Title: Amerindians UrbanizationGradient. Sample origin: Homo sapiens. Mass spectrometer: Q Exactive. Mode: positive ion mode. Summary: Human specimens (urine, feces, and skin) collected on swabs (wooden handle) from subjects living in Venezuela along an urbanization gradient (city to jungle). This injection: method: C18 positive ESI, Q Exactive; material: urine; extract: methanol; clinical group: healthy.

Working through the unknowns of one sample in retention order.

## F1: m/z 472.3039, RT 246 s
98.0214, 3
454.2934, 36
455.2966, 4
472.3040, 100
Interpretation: [M+Na]+ of C26H43NO5; probably Glycoursodeoxycholic acid, CC(CCC(=O)NCC(=O)O)C1CCC2C3C(O)CC4CC(O)CCC4(C)C3CCC12C or a near isomer.
Peaks: 98.0214 C2H5NNaO2+; 454.2934 C26H41NNaO4+ loss of H2O; 472.3040 C26H43NNaO5+ (precursor)
Possible structures for C26H43NO5 [M+Na]+ (probability): 0.22 Glycoursodeoxycholic acid, CC(CCC(=O)NCC(=O)O)C1CCC2C3C(O)CC4CC(O)CCC4(C)C3CCC12C; 0.07 Glycohyodeoxycholic acid, CC(CCC(=O)NCC(=O)O)C1CCC2C3CC(O)C4CC(O)CCC4(C)C3CCC12C; 0.06 glycodeoxycholic acid, CC(CCC(=O)NCC(=O)O)C1CCC2C3CCC4CC(O)CCC4(C)C3CC(O)C12C; 0.65 not listed

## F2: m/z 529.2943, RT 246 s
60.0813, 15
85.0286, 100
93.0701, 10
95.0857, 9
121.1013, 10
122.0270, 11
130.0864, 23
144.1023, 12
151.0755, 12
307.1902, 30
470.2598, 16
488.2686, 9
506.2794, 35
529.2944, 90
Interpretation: Low-mass fragments fit 144.1023 C7H14NO2+, 121.1013 C9H13+, 95.0857 C7H11+, 93.0701 C7H9+, 85.0286 C4H5O2+, 60.0813 C3H10N+. Commonly read as 85.0286 (the acylcarnitine marker), though other structures fit.

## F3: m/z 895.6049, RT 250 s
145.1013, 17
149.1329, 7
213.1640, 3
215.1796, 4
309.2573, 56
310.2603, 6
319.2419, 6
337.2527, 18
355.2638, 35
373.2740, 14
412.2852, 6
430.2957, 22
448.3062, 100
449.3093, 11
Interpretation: Best ion formula, uncertain: C52H83N2O10+.
Peaks: 145.1013 C11H13+; 149.1329 C11H17+; 309.2573 C23H33+; 319.2419 C24H31+; 337.2527 C24H33O+; 355.2638 C24H35O2+; 373.2740 C24H37O3+; 412.2852 C26H38NO3+; 430.2957 C26H40NO4+; 448.3062 C26H42NO5+

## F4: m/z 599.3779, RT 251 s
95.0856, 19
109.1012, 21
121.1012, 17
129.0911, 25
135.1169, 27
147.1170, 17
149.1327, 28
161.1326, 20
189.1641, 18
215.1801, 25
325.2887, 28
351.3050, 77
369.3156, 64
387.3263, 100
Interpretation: Ion C32H55O10+, likely [M+H]+ of C32H54O10; structure open.
Peaks: 95.0856 C7H11+; 109.1012 C8H13+; 121.1012 C9H13+; 129.0911 C7H13O2+; 135.1169 C10H15+; 147.1170 C11H15+; 149.1327 C11H17+; 161.1326 C12H17+; 189.1641 C14H21+; 215.1801 C16H23+; 325.2887 C24H37+; 369.3156 C26H41O+; 387.3263 C26H43O2+

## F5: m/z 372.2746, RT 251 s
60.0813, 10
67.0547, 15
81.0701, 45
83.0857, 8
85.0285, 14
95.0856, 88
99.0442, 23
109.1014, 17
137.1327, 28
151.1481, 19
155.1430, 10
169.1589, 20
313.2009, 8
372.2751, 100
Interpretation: Best ion formula, uncertain: C20H38NO5+. This scan alone may not settle the call.
Peaks: 60.0813 C3H10N+; 67.0547 C5H7+; 81.0701 C6H9+; 83.0857 C6H11+; 85.0285 C4H5O2+; 95.0856 C7H11+; 99.0442 C5H7O2+; 109.1014 C8H13+; 137.1327 C10H17+; 151.1481 C11H19+; 155.1430 C10H19O+; 169.1589 C11H21O+; 313.2009 C17H29O5+ loss of C3H9N; 372.2751 C20H38NO5+ (precursor)

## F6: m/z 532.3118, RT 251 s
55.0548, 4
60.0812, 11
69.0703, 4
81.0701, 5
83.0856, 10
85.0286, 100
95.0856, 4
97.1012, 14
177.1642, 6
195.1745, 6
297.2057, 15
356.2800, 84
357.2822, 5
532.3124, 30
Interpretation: Best ion formula, uncertain: C26H46NO10+.
Peaks: 60.0812 C3H10N+; 69.0703 C5H9+; 81.0701 C6H9+; 83.0856 C6H11+; 85.0286 C4H5O2+; 95.0856 C7H11+; 97.1012 C7H13+; 177.1642 C13H21+; 195.1745 C13H23O+; 297.2057 C17H29O4+; 356.2800 C20H38NO4+; 532.3124 C26H46NO10+ (precursor)

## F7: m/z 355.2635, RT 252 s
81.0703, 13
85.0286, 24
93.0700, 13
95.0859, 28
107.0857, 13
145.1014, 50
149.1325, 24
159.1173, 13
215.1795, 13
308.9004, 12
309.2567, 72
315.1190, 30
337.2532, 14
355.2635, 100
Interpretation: Tentatively 12-Ketolithocholic acid, CC(CCC(=O)O)C1CCC2C3CCC4CC(O)CCC4(C)C3CC(=O)C12C (C24H38O4, [M+H-2H2O]+). Likely class: Steroids and steroid derivatives.
Peaks: 81.0703 C6H9+; 85.0286 C4H5O2+; 93.0700 C7H9+; 95.0859 C7H11+; 107.0857 C8H11+; 145.1014 C11H13+; 149.1325 C11H17+; 159.1173 C12H15+; 215.1795 C16H23+; 309.2567 C23H33+ loss of CH2O2; 337.2532 C24H33O+ loss of H2O; 355.2635 C24H35O2+ (precursor)
Possible structures for C24H38O4 [M+H-2H2O]+ (probability): 0.67 12-Ketolithocholic acid, CC(CCC(=O)O)C1CCC2C3CCC4CC(O)CCC4(C)C3CC(=O)C12C; 0.33 not listed

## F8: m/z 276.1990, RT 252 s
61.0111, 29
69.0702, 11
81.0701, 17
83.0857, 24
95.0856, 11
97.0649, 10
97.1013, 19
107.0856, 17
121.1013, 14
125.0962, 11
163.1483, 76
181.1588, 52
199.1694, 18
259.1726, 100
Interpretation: Tentative formulas, best first: C14H30NO2S+ (score 0.87, explains 97%). If right, neutral C14H29NO2S, [M+H]+. Under C14H30NO2S+: peaks explained: 259.1726 C14H27O2S+, 199.1694 C12H23O2+, 181.1588 C12H21O+, 163.1483 C12H19+, 125.0962 C8H13O+, 121.1013 C9H13+, 107.0856 C8H11+, 97.1013 C7H13+, 97.0649 C6H9O+, 95.0856 C7H11+, 83.0857 C6H11+, 81.0701 C6H9+, 69.0702 C5H9+, 61.0111 C2H5S+. Mass differences fit NH3 to 259.1726.

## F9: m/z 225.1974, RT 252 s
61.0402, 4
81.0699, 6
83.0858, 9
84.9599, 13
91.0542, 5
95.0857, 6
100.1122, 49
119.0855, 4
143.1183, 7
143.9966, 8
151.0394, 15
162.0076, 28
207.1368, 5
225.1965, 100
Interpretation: Tentatively Dicyclohexylurea, O=C(NC1CCCCC1)NC1CCCCC1 (C13H24N2O, [M+H]+).
Peaks: 81.0699 C6H9+; 83.0858 C6H11+; 91.0542 C7H7+; 95.0857 C7H11+; 100.1122 C6H14N+; 119.0855 C9H11+; 143.1183 C7H15N2O+ loss of C6H10; 225.1965 C13H25N2O+ (precursor)
Possible structures for C13H24N2O [M+H]+ (probability): 0.65 Dicyclohexylurea, O=C(NC1CCCCC1)NC1CCCCC1; 0.35 not listed

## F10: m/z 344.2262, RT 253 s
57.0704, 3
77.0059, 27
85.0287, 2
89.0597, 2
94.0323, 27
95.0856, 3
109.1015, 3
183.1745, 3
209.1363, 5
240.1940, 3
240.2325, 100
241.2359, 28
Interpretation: Tentative formulas, best first: C18H34NO3S+ (score 0.57, explains 86%). If right, neutral C18H33NO3S, [M+H]+. Under C18H34NO3S+: fragment formulas: 240.2325 C15H30NO+, 209.1363 C13H21S+, 94.0323 C2H8NOS+, 77.0059 C2H5OS+.

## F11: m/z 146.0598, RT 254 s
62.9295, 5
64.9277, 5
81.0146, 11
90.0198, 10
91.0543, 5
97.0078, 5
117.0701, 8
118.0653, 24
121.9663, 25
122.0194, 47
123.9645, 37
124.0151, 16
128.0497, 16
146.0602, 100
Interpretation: Best ion formula, uncertain: C9H8NO+. Some main peaks are unassigned, so the spectrum may be mixed.

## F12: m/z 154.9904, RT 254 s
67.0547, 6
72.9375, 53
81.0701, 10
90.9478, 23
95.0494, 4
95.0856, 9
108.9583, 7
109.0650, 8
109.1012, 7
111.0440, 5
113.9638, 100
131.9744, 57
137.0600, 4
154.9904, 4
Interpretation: Likely inorganic or metal-containing ion.

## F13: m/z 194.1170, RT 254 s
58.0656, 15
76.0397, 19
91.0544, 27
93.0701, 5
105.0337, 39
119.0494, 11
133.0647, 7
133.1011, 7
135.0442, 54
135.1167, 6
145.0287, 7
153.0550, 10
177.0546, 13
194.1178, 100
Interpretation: Best ion formula, uncertain: C11H16NO2+.
Peaks: 58.0656 C3H8N+; 76.0397 C2H6NO2+; 91.0544 C7H7+; 93.0701 C7H9+; 105.0337 C7H5O+ loss of C4H11NO; 119.0494 C8H7O+ loss of C3H9NO; 133.0647 C9H9O+ loss of C2H7NO; 133.1011 C10H13+ loss of CH3NO2; 135.0442 C8H7O2+ loss of C3H9N; 135.1167 C10H15+ loss of CHNO2; 194.1178 C11H16NO2+ (precursor)

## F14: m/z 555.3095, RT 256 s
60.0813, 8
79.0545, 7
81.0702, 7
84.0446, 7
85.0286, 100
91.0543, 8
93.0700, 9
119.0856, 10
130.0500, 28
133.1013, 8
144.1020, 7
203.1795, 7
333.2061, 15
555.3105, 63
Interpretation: Tentative formulas, best first: C28H47N2O7S+ (score 0.20, explains 100%). Low-mass fragments fit 133.1013 C10H13+, 130.0500 C5H8NO3+, 119.0856 C9H11+, 93.0700 C7H9+, 91.0543 C7H7+, 85.0286 C4H5O2+, 84.0446 C4H6NO+, 81.0702 C6H9+, 79.0545 C6H7+, 60.0813 C3H10N+. Commonly read as 85.0286 (the acylcarnitine marker), though other structures fit.

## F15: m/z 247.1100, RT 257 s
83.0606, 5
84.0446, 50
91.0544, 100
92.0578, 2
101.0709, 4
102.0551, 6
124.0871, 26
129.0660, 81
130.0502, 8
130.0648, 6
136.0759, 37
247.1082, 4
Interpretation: Ion formula C13H15N2O3+; adduct and structure open. Likely class: Carboxylic acids and derivatives.
Peaks: 83.0606 C4H7N2+; 84.0446 C4H6NO+; 91.0544 C7H7+; 102.0551 C4H8NO2+; 129.0660 C5H9N2O2+; 130.0502 C5H8NO3+; 130.0648 C9H8N+; 136.0759 C8H10NO+; 247.1082 C13H15N2O3+ (precursor)
Possible structures (probability): 0.30 Phenylacetylglutamine, NC(=O)CCC(NC(=O)Cc1ccccc1)C(=O)O as [M+H-H2O]+; 0.22 Antineoplaston A10, O=C1CCC(NC(=O)Cc2ccccc2)C(=O)N1 as [M+H]+; 0.48 not listed

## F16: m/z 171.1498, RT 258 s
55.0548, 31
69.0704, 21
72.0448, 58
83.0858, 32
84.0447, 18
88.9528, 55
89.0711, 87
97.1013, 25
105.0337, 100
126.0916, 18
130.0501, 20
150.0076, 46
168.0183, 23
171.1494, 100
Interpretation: Ion C9H19N2O+, likely [M+H]+ of C9H18N2O; structure open. This scan alone may not settle the call.
Peaks: 55.0548 C4H7+; 69.0704 C5H9+; 72.0448 C3H6NO+ loss of C6H13N; 83.0858 C6H11+ loss of C3H8N2O; 84.0447 C4H6NO+ loss of C5H13N; 89.0711 C3H9N2O+ loss of C6H10; 97.1013 C7H13+ loss of C2H6N2O; 126.0916 C7H12NO+ loss of C2H7N; 171.1494 C9H19N2O+ (precursor)

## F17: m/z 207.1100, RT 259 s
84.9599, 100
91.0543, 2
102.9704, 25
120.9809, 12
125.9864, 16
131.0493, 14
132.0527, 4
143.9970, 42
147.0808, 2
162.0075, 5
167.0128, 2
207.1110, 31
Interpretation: Best ion formula, uncertain: C9H16N2NaO2+. Another ion of the same compound would help confirm this. Some main peaks are unassigned, so the spectrum may be mixed.

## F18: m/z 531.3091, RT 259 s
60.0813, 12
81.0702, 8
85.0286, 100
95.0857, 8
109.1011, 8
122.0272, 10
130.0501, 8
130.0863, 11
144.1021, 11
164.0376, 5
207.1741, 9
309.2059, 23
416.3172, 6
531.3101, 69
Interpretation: Tentative formulas, best first: C26H47N2O7S+ (score 0.24, explains 94%); C29H43N2O7+ (score 0.08, explains 92%). Low-mass fragments fit 130.0501 C5H8NO3+, 109.1011 C8H13+, 95.0857 C7H11+, 85.0286 C4H5O2+, 81.0702 C6H9+, 60.0813 C3H10N+. Commonly read as 85.0286 (the acylcarnitine marker), though other structures fit.

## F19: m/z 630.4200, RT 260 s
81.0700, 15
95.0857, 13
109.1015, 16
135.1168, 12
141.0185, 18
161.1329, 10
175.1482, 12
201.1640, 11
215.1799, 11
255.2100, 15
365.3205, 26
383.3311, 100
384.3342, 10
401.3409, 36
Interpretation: Ion C33H60NO10+, likely [M+NH4]+ of C33H56O10; structure open.
Peaks: 81.0700 C6H9+; 95.0857 C7H11+; 109.1015 C8H13+; 135.1168 C10H15+; 141.0185 C6H5O4+; 161.1329 C12H17+; 175.1482 C13H19+; 201.1640 C15H21+; 215.1799 C16H23+; 255.2100 C19H27+; 401.3409 C27H45O2+

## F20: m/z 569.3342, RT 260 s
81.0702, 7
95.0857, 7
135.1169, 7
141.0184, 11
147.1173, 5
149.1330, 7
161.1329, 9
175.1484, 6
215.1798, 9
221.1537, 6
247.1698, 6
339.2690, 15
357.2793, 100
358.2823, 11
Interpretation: [M+H]+ of C30H48O10; probably CC(CCC(=O)O)C1CCC2C3C(O)CC4CC(OC5OC(C(=O)O)C(O)C(O)C5O)CCC4(C)C3CCC12C or a near isomer.
Peaks: 81.0702 C6H9+; 95.0857 C7H11+; 135.1169 C10H15+; 141.0184 C6H5O4+; 147.1173 C11H15+; 149.1330 C11H17+; 161.1329 C12H17+; 175.1484 C13H19+; 215.1798 C16H23+; 221.1537 C14H21O2+; 247.1698 C16H23O2+; 339.2690 C24H35O+; 357.2793 C24H37O2+

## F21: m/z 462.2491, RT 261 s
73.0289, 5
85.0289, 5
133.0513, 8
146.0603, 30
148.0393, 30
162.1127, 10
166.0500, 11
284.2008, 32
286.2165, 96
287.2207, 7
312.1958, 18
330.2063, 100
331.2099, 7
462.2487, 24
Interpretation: Tentative formulas, best first: C25H36NO7+ (score 0.78, explains 91%). Under C25H36NO7+: peaks explained: 330.2063 C20H28NO3+, 312.1958 C20H26NO2+, 286.2165 C19H28NO+, 284.2008 C19H26NO+, 166.0500 C8H8NO3+, 162.1127 C7H16NO3+, 85.0289 C4H5O2+, 73.0289 C3H5O2+. Mass differences fit C5H8O4 to 330.2063, C6H8O6 to 286.2165.

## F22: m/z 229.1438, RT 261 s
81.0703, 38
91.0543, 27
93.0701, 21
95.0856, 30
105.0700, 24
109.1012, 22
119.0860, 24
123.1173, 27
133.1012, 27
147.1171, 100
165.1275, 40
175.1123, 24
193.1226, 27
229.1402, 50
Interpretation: Mass differences fit 2 H2O to 193.1226, 3 H2O to 175.1123, CH2O2 + H2O to 165.1275. Low-mass fragments fit 123.1173 C9H15+, 109.1012 C8H13+, 95.0856 C7H11+, 93.0701 C7H9+, 81.0703 C6H9+.

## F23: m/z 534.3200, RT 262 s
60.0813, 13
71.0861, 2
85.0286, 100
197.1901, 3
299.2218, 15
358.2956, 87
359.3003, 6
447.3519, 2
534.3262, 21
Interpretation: Best ion formula, uncertain: C26H49NO8P+. This scan alone may not settle the call.
Peaks: 60.0813 C3H10N+; 85.0286 C4H5O2+; 299.2218 C17H31O4+; 358.2956 C20H40NO4+; 534.3262 C26H49NO8P+ (precursor)

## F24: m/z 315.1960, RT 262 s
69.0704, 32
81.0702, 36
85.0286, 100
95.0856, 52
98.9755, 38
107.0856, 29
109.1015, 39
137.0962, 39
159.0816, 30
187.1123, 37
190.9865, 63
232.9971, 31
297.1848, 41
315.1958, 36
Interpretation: Ion C20H27O3+, likely [M+H]+ of C20H26O3; structure open.
Peaks: 69.0704 C5H9+; 81.0702 C6H9+; 85.0286 C4H5O2+; 95.0856 C7H11+; 107.0856 C8H11+; 109.1015 C8H13+; 137.0962 C9H13O+; 159.0816 C11H11O+; 187.1123 C13H15O+; 297.1848 C20H25O2+ loss of H2O; 315.1958 C20H27O3+ (precursor)
Possible structures for C20H26O3 [M+H]+ (probability): 0.10 4-Oxoretinoic acid, CC(C=CC1=C(C)C(=O)CCC1(C)C)=CC=CC(C)=CC(=O)O; 0.90 not listed

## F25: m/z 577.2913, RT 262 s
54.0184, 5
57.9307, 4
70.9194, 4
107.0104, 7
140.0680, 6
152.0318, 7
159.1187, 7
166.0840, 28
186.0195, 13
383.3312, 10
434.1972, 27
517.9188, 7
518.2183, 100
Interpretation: Best ion formula, uncertain: C28H46N2NaO7S+.
Peaks: 107.0104 C4H4NaO2+; 140.0680 C5H11NNaO2+; 152.0318 C5H7NNaO3+; 166.0840 C7H13NNaO2+; 383.3312 C27H43O+; 434.1972 C21H33NNaO5S+; 518.2183 C25H37NNaO7S+ loss of C3H9N

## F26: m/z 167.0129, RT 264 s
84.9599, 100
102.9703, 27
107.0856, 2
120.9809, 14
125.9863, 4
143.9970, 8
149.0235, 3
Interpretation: Likely inorganic or metal-containing ion.

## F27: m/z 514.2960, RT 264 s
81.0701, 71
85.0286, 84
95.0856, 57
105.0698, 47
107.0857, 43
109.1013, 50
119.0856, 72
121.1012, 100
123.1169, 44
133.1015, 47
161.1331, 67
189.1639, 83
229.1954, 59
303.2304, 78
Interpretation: Tentative formulas, best first: C33H40NO4+ (score 0.64, explains 94%). Under C33H40NO4+: fragments: 229.1954 C17H25+, 189.1639 C14H21+, 161.1331 C12H17+, 133.1015 C10H13+, 123.1169 C9H15+, 121.1012 C9H13+, 119.0856 C9H11+, 109.1013 C8H13+, 107.0857 C8H11+, 105.0698 C8H9+, 95.0856 C7H11+, 85.0286 C4H5O2+, 81.0701 C6H9+.

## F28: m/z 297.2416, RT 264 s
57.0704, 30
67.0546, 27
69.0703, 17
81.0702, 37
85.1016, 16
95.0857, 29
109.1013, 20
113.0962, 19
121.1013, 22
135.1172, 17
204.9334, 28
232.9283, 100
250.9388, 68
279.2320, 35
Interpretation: Ion formula C18H33O3+; adduct and structure open.
Peaks: 57.0704 C4H9+; 67.0546 C5H7+; 69.0703 C5H9+; 81.0702 C6H9+; 85.1016 C6H13+; 95.0857 C7H11+; 109.1013 C8H13+; 113.0962 C7H13O+; 121.1013 C9H13+; 135.1172 C10H15+; 279.2320 C18H31O2+ loss of H2O

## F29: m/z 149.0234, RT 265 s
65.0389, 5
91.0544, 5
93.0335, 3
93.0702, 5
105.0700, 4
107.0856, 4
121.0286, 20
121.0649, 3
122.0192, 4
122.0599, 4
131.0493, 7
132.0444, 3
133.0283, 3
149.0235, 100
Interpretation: Ion formula C8H5O3+; adduct and structure open.
